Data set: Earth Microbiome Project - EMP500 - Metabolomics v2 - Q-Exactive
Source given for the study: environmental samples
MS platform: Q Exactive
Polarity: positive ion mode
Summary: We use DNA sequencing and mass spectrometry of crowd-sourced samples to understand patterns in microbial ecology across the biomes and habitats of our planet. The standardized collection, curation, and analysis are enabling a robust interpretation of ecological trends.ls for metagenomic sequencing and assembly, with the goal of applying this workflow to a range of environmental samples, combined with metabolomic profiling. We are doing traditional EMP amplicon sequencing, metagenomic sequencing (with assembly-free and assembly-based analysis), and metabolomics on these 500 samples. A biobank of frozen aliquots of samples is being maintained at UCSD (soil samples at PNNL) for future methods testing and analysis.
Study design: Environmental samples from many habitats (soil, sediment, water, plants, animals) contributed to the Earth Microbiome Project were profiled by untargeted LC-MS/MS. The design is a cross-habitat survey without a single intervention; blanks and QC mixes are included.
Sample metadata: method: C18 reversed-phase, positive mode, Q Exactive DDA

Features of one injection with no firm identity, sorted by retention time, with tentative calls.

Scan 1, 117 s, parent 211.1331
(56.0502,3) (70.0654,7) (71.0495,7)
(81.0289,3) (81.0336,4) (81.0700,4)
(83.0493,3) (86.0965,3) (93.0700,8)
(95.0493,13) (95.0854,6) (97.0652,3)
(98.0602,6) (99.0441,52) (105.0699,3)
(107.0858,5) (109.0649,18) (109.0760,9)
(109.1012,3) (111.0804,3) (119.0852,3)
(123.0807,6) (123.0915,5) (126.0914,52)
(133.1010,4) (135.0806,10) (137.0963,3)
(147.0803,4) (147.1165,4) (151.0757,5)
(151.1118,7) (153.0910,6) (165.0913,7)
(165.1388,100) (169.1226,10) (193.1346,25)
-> Ion formula probably C12H19O3+.

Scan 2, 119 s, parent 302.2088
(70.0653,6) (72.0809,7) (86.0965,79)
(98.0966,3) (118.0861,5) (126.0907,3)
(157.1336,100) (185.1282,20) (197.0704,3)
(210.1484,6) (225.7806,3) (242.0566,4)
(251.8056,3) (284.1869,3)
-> [M+H]+ of C14H27N3O4; a weak lead is Ala-Ile-Val, CCC(C)C(NC(=O)C(C)N)C(=O)NC(C(=O)O)C(C)C or something close to it. Estimated probability 0.58.
Structure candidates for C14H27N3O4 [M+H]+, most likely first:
Ala-Ile-Val, CCC(C)C(NC(=O)C(C)N)C(=O)NC(C(=O)O)C(C)C 58%
Ala-Leu-Val, CC(C)CC(NC(=O)C(C)N)C(=O)NC(C(=O)O)C(C)C 6%
none of these 36%
Assigned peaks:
210.1484: C12H20NO2+ loss of C2H8N2O2
185.1282: C9H17N2O2+ loss of C5H11NO2
157.1336: C8H17N2O+ loss of C6H11NO3
118.0861: C5H12NO2+ loss of C9H16N2O2
86.0965: C5H12N+
72.0809: C4H10N+
70.0653: C4H8N+

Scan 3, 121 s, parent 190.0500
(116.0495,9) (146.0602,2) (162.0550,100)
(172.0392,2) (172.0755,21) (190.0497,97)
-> [M+H]+ of C10H7NO3; best candidate, uncertain: Kynurenic acid, O=C(O)c1cc(=O)c2ccccc2[nH]1. Estimated probability 0.51.
Structure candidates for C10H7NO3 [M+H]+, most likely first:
Kynurenic acid, O=C(O)c1cc(=O)c2ccccc2[nH]1 51%
8-hydroxy-2-quinolinecarboxylic acid, O=C(O)c1ccc2cccc(O)c2n1 7%
none of these 42%
Assigned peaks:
190.0497: C10H8NO3+ precursor
162.0550: C9H8NO2+ loss of CO
116.0495: C8H6N+ loss of C2H2O3

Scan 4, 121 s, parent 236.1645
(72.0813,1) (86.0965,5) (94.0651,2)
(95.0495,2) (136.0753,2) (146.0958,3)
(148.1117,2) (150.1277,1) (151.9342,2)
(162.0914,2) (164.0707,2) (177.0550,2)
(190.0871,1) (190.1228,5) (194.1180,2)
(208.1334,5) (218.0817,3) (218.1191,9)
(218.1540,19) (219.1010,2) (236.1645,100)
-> Likely formula C14H21NO2 ([M+H]+, ion C14H22NO2+). Estimated probability 0.71.
Assigned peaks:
236.1645: C14H22NO2+ precursor
218.1540: C14H20NO+ loss of H2O
208.1334: C12H18NO2+ loss of C2H4
194.1180: C11H16NO2+ loss of C3H6
190.1228: C12H16NO+ loss of C2H6O
164.0707: C9H10NO2+ loss of C5H12
162.0914: C10H12NO+ loss of C4H10O
150.1277: C10H16N+ loss of C4H6O2
148.1117: C10H14N+ loss of C4H8O2
146.0958: C10H12N+ loss of C4H10O2
136.0753: C8H10NO+ loss of C6H12O
95.0495: C6H7O+ loss of C8H15NO
94.0651: C6H8N+ loss of C8H14O2
86.0965: C5H12N+ loss of C9H10O2
72.0813: C4H10N+ loss of C10H12O2

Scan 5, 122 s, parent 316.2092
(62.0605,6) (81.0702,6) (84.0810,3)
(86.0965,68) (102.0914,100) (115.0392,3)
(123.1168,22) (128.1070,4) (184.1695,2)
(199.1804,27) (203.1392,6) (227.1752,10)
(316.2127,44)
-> Fragments with one fitting formula: 102.0914 C5H12NO+, 86.0965 C5H12N+, 81.0702 C6H9+, 62.0605 C2H8NO+. Commonly read as 86.0965 (leucine or isoleucine immonium), though other structures fit. No confident formula. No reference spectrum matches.

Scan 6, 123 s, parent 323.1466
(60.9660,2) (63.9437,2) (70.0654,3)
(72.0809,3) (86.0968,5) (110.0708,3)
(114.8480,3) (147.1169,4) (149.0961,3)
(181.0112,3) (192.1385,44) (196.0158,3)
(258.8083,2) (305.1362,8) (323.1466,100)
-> Mass differences fit H2O to 305.1362. Candidate ion formulas, none certain: C13H19N6O4+ (score 0.73, explains 69%). If right, neutral C13H18N6O4, [M+H]+. Assuming C13H19N6O4+: fragment formulas: 305.1362 C13H17N6O3+, 110.0708 C5H8N3+, 86.0968 C5H12N+, 72.0809 C4H10N+, 70.0654 C4H8N+. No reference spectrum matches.

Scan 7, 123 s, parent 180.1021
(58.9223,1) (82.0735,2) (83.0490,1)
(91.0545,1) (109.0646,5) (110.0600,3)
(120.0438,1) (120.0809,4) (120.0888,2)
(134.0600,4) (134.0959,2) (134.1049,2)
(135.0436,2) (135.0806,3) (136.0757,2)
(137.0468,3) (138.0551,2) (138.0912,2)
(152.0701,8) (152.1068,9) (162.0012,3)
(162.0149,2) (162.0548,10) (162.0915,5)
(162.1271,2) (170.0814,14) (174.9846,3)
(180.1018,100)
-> Likely formula C10H13NO2 ([M+H]+, ion C10H14NO2+). Estimated probability 0.90.
Structure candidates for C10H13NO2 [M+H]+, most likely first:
phenacetin, CCOc1ccc(NC(C)=O)cc1 22%
4-hydroxy-6-methyl-5,6,7,8-tetrahydro-1H-quinolin-2-one, CC1CCc2[nH]c(=O)cc(O)c2C1 5%
none of these 73%
Assigned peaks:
180.1018: C10H14NO2+ precursor
162.0915: C10H12NO+ loss of H2O
152.1068: C9H14NO+ loss of CO
152.0701: C8H10NO2+ loss of C2H4
138.0912: C8H12NO+ loss of C2H2O
138.0551: C7H8NO2+ loss of C3H6
137.0468: C7H7NO2+•
136.0757: C8H10NO+ loss of C2H4O
135.0806: C9H11O+ loss of CH3NO
135.0436: C8H7O2+ loss of C2H7N
134.0959: C9H12N+ loss of CH2O2
134.0600: C8H8NO+ loss of C2H6O
120.0809: C8H10N+ loss of C2H4O2
120.0438: C7H6NO+ loss of C3H8O
110.0600: C6H8NO+ loss of C4H6O
109.0646: C7H9O+ loss of C3H5NO
91.0545: C7H7+ loss of C3H7NO2
83.0490: C5H7O+ loss of C5H7NO

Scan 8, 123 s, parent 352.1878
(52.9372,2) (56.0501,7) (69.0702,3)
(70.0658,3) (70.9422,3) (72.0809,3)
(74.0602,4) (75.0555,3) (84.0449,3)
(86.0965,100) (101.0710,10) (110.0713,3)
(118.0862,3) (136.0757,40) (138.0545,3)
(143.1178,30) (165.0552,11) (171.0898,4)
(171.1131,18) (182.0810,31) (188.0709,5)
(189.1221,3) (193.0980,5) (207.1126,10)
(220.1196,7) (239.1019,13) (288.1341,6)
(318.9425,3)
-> [M+H]+ of C17H25N3O5; a weak lead is Ile-Gly-Tyr, CCC(C)C(N)C(=O)NCC(=O)NC(Cc1ccc(O)cc1)C(=O)O or something close to it. Estimated probability 0.52.
Structure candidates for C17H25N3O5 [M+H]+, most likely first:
Ile-Gly-Tyr, CCC(C)C(N)C(=O)NCC(=O)NC(Cc1ccc(O)cc1)C(=O)O 41%
Gly-Leu-Tyr, CC(C)CC(NC(=O)CN)C(=O)NC(Cc1ccc(O)cc1)C(=O)O 4%
none of these 55%
Assigned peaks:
288.1341: C15H18N3O3+ loss of C2H8O2
239.1019: C11H15N2O4+ loss of C6H11NO
207.1126: C11H15N2O2+ loss of C6H11NO3
193.0980: C10H13N2O2+ loss of C7H13NO3
188.0709: C11H10NO2+ loss of C6H16N2O3
182.0810: C9H12NO3+ loss of C8H14N2O2
171.1131: C8H15N2O2+ loss of C9H11NO3
165.0552: C9H9O3+ loss of C8H17N3O2
143.1178: C7H15N2O+
136.0757: C8H10NO+
101.0710: C4H9N2O+
86.0965: C5H12N+
56.0501: C3H6N+

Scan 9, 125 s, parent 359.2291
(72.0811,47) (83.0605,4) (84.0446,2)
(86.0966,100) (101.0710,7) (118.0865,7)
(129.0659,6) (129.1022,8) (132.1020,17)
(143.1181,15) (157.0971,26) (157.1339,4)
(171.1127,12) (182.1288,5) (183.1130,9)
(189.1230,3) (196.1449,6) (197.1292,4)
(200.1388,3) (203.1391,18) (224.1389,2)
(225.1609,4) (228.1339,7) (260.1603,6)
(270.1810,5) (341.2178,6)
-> [M+H]+ of C16H30N4O5; a weak lead is Gln-Val-Leu, CC(C)CC(NC(=O)C(NC(=O)C(N)CCC(N)=O)C(C)C)C(=O)O or something close to it. Estimated probability 0.51.
Structure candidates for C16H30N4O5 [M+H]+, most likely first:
Gln-Val-Leu, CC(C)CC(NC(=O)C(NC(=O)C(N)CCC(N)=O)C(C)C)C(=O)O 11%
Gln-Val-Ile, CCC(C)C(NC(=O)C(NC(=O)C(N)CCC(N)=O)C(C)C)C(=O)O 10%
Gln-Leu-Val, CC(C)CC(NC(=O)C(N)CCC(N)=O)C(=O)NC(C(=O)O)C(C)C 5%
none of these 74%
Assigned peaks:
341.2178: C16H29N4O4+ loss of H2O
270.1810: C13H24N3O3+ loss of C3H7NO2
260.1603: C11H22N3O4+ loss of C5H9NO
228.1339: C10H18N3O3+ loss of C6H13NO2
203.1391: C9H19N2O3+ loss of C7H12N2O2
196.1449: C10H18N3O+ loss of C6H13NO4
183.1130: C9H15N2O2+ loss of C7H16N2O3
182.1288: C9H16N3O+ loss of C7H15NO4
171.1127: C8H15N2O2+ loss of C8H16N2O3
157.0971: C7H13N2O2+
143.1181: C7H15N2O+
132.1020: C6H14NO2+
129.1022: C6H13N2O+
129.0659: C5H9N2O2+
118.0865: C5H12NO2+
101.0710: C4H9N2O+
86.0966: C5H12N+
72.0811: C4H10N+

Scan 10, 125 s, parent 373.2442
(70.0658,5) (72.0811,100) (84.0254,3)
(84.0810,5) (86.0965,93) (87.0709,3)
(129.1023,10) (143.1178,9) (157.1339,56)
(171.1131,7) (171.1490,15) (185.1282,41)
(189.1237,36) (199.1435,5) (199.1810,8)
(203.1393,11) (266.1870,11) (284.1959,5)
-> [M+H]+ of C17H32N4O5; a weak lead is CCC(C)C(NC(=O)C(C)NC(=O)C(N)C(C)C)C(=O)NC(C)C(=O)O or something close to it. Estimated probability 0.51.
Assigned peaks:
266.1870: C14H24N3O2+ loss of C3H9NO3
203.1393: C9H19N2O3+ loss of C8H14N2O2
199.1810: C11H23N2O+ loss of C6H10N2O4
199.1435: C10H19N2O2+ loss of C7H14N2O3
189.1237: C8H17N2O3+ loss of C9H16N2O2
185.1282: C9H17N2O2+ loss of C8H16N2O3
171.1490: C9H19N2O+
171.1131: C8H15N2O2+
157.1339: C8H17N2O+
143.1178: C7H15N2O+
129.1023: C6H13N2O+
86.0965: C5H12N+
84.0810: C5H10N+
72.0811: C4H10N+
70.0658: C4H8N+

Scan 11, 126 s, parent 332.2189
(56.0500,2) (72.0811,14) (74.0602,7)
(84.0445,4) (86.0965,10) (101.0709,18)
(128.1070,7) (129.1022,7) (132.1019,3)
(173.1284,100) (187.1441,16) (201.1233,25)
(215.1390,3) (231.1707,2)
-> Likely formula C15H29N3O5 ([M+H]+, ion C15H30N3O5+). Estimated probability 0.98.
Structure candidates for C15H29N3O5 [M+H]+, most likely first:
Thr-Val-Leu, CC(C)CC(NC(=O)C(NC(=O)C(N)C(C)O)C(C)C)C(=O)O 20%
Thr-Val-Ile, CCC(C)C(NC(=O)C(NC(=O)C(N)C(C)O)C(C)C)C(=O)O 14%
none of these 66%
Assigned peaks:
201.1233: C9H17N2O3+ loss of C6H13NO2
187.1441: C9H19N2O2+ loss of C6H11NO3
129.1022: C6H13N2O+
128.1070: C7H14NO+
101.0709: C4H9N2O+
86.0965: C5H12N+
74.0602: C3H8NO+
72.0811: C4H10N+

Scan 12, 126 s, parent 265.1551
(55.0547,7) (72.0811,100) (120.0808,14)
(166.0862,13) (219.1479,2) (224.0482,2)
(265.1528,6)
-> Likely Valylphenylalanine, CC(C)C(N)C(=O)NC(Cc1ccccc1)C(=O)O or a close isomer (C14H20N2O3, [M+H]+). Class: Carboxylic acids and derivatives. Estimated probability 0.76.
Structure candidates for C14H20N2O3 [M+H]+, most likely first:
Valylphenylalanine, CC(C)C(N)C(=O)NC(Cc1ccccc1)C(=O)O 76%
none of these 24%
Assigned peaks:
265.1528: C14H21N2O3+ precursor
166.0862: C9H12NO2+ loss of C5H9NO
120.0808: C8H10N+ loss of C6H11NO3
72.0811: C4H10N+ loss of C10H11NO3
55.0547: C4H7+

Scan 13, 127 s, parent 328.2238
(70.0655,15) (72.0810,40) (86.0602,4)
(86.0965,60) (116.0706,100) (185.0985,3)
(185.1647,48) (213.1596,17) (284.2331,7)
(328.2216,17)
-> [M+H]+ of C16H29N3O4; a weak lead is Leu-Val-Pro, CC(C)CC(N)C(=O)NC(C(=O)N1CCCC1C(=O)O)C(C)C or something close to it. Estimated probability 0.52.
Structure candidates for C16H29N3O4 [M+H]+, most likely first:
Ile-Val-Pro, CCC(C)C(N)C(=O)NC(C(=O)N1CCCC1C(=O)O)C(C)C 10%
Val-Ile-Pro, CCC(C)C(NC(=O)C(N)C(C)C)C(=O)N1CCCC1C(=O)O 8%
Leu-Val-Pro, CC(C)CC(N)C(=O)NC(C(=O)N1CCCC1C(=O)O)C(C)C 6%
Val-Leu-Pro, CC(C)CC(NC(=O)C(N)C(C)C)C(=O)N1CCCC1C(=O)O 4%
none of these 72%
Assigned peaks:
328.2216: C16H30N3O4+ precursor
284.2331: C15H30N3O2+ loss of CO2
213.1596: C11H21N2O2+ loss of C5H9NO2
185.1647: C10H21N2O+ loss of C6H9NO3
116.0706: C5H10NO2+
86.0965: C5H12N+
72.0810: C4H10N+
70.0655: C4H8N+

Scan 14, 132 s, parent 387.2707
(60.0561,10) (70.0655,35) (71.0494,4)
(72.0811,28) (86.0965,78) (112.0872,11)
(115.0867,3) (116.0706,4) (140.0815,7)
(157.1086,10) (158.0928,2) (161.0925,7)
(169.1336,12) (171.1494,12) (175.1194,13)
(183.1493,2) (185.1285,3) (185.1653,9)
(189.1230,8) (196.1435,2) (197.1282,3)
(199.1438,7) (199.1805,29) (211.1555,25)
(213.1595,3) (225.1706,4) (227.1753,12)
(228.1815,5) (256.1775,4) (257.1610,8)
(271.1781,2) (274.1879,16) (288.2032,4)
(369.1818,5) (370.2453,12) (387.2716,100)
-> Likely formula C17H34N6O4 ([M+H]+, ion C17H35N6O4+). Estimated probability 0.82.
Structure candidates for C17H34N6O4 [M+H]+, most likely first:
isoleucylvalylarginine, CCC(C)C(N)C(=O)NC(C(=O)NC(CCCN=C(N)N)C(=O)O)C(C)C 14%
Ile-Arg-Val, CCC(C)C(N)C(=O)NC(CCCN=C(N)N)C(=O)NC(C(=O)O)C(C)C 8%
Val-Arg-Ile, CCC(C)C(NC(=O)C(CCCN=C(N)N)NC(=O)C(N)C(C)C)C(=O)O 7%
Val-Arg-Leu, CC(C)CC(NC(=O)C(CCCN=C(N)N)NC(=O)C(N)C(C)C)C(=O)O 6%
valylleucylarginine, CC(C)CC(NC(=O)C(N)C(C)C)C(=O)NC(CCCN=C(N)N)C(=O)O 6%
none of these 59%
Assigned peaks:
387.2716: C17H35N6O4+ precursor
370.2453: C17H32N5O4+ loss of NH3
288.2032: C12H26N5O3+ loss of C5H9NO
274.1879: C11H24N5O3+ loss of C6H11NO
257.1610: C11H21N4O3+ loss of C6H14N2O
256.1775: C11H22N5O2+ loss of C6H13NO2
227.1753: C12H23N2O2+ loss of C5H12N4O2
225.1706: C11H21N4O+ loss of C6H14N2O3
211.1555: C10H19N4O+ loss of C7H16N2O3
199.1805: C11H23N2O+ loss of C6H12N4O3
199.1438: C10H19N2O2+ loss of C7H16N4O2
189.1230: C8H17N2O3+ loss of C9H18N4O
185.1653: C10H21N2O+
185.1285: C9H17N2O2+
175.1194: C6H15N4O2+
171.1494: C9H19N2O+
169.1336: C9H17N2O+
161.0925: C6H13N2O3+
157.1086: C6H13N4O+
140.0815: C6H10N3O+
116.0706: C5H10NO2+
115.0867: C5H11N2O+
112.0872: C5H10N3+
86.0965: C5H12N+
72.0811: C4H10N+
71.0494: C4H7O+
70.0655: C4H8N+

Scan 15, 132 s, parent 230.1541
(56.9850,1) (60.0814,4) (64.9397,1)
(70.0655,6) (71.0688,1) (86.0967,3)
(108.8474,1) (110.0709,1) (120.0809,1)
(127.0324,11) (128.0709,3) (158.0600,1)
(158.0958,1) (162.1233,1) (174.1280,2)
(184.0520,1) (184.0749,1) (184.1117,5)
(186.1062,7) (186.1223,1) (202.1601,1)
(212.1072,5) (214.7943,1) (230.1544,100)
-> Ion formula probably C15H20NO+.

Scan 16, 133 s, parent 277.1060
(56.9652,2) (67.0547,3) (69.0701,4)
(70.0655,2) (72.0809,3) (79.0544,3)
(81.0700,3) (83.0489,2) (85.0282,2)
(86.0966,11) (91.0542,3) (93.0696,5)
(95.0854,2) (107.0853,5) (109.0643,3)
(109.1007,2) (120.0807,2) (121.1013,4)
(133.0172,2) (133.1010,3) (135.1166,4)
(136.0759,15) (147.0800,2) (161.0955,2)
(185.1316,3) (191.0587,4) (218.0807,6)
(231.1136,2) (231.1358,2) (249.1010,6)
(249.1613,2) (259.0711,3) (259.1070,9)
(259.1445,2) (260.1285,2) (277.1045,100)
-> Fragments with one fitting formula: 147.0800 C10H11O+, 136.0759 C8H10NO+, 120.0807 C8H10N+, 109.1007 C8H13+, 107.0853 C8H11+, 95.0854 C7H11+, 93.0696 C7H9+, 91.0542 C7H7+, 86.0966 C5H12N+, 85.0282 C4H5O2+, 83.0489 C5H7O+, 81.0700 C6H9+, 79.0544 C6H7+, 72.0809 C4H10N+, 70.0655 C4H8N+, 69.0701 C5H9+, 67.0547 C5H7+. Commonly read as 136.0759 (tyrosine immonium), 120.0807 (phenylalanine immonium), 91.0542 (benzyl or tropylium), though other structures fit. No confident formula. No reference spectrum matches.
